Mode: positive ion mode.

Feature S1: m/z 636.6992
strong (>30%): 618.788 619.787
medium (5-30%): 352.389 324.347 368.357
Reads as inorganic or metal-containing ion. A better scan would help confirm this. Confidence 0.77. Retention 4817 s.

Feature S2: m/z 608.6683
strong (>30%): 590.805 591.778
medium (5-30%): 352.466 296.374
Reads as inorganic or metal-containing ion. A better scan would help confirm this. Confidence 0.77. Retention 4815 s.

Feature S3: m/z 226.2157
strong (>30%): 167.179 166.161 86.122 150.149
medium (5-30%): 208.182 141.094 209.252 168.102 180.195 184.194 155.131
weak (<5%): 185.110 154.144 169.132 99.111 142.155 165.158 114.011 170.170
Best ion formula, uncertain: C14H28NO+. Some main peaks are unassigned, so the spectrum may be mixed. Retention 4822 s.

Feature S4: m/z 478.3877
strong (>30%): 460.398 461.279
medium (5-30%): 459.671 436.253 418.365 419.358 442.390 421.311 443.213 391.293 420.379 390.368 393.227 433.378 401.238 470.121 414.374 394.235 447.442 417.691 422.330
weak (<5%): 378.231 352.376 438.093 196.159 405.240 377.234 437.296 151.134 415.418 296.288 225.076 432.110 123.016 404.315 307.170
Best ion formula, uncertain: C29H52NO4+. Some main peaks are unassigned, so the spectrum may be mixed. Retention 4800 s.

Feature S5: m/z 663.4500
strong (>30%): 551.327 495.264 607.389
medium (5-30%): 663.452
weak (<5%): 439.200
Likely Tris(2,4-di-tert-butylphenyl)phosphate, CC(C)(C)c1ccc(OP(=O)(Oc2ccc(C(C)(C)C)cc2C(C)(C)C)Oc2ccc(C(C)(C)C)cc2C(C)(C)C)c(C(C)(C)C)c1 or a close isomer (C42H63O4P, [M+H]+). Likely class: Organic phosphoric acids and derivatives. Confidence 0.75. Retention 4809 s.
Candidates for C42H63O4P [M+H]+, with the chance of each: Tris(2,4-di-tert-butylphenyl)phosphate, CC(C)(C)c1ccc(OP(=O)(Oc2ccc(C(C)(C)C)cc2C(C)(C)C)Oc2ccc(C(C)(C)C)cc2C(C)(C)C)c(C(C)(C)C)c1 0.49; tris(3,5-ditert-butylphenyl) phosphate, CC(C)(C)c1cc(OP(=O)(Oc2cc(C(C)(C)C)cc(C(C)(C)C)c2)Oc2cc(C(C)(C)C)cc(C(C)(C)C)c2)cc(C(C)(C)C)c1 0.04; something else 0.47
Annotated peaks: m/z 439.200 C26H32O4P+; m/z 495.264 C30H40O4P+; m/z 551.327 C34H48O4P+; m/z 607.389 C38H56O4P+; m/z 663.452 C42H64O4P+ precursor

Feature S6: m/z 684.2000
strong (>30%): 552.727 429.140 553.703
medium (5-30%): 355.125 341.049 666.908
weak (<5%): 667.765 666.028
Reads as siloxane background ion. A better scan would help confirm this. Confidence 0.93. Retention 4796 s.

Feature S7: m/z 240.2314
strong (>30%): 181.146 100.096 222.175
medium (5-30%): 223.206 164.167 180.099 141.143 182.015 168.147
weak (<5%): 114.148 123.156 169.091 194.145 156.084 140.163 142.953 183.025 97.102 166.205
Best ion formula, uncertain: C15H30NO+. Some main peaks are unassigned, so the spectrum may be mixed. Retention 4802 s.

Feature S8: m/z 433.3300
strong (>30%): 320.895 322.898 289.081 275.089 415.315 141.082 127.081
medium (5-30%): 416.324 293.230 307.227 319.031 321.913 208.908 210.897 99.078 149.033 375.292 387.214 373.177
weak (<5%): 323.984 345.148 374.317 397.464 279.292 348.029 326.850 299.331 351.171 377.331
Best ion formula, uncertain: C27H45O4+. Some main peaks are unassigned, so the spectrum may be mixed. Retention 4803 s.

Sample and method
Source: Homo sapiens
Instrument: LTQ Orbitrap Velos
This injection: material: primary lung fibroblasts; treatment: mock infection (control); method: lipidomics LC-MS/MS, HSST3 column, positive mode; time: 0 h
Dataset: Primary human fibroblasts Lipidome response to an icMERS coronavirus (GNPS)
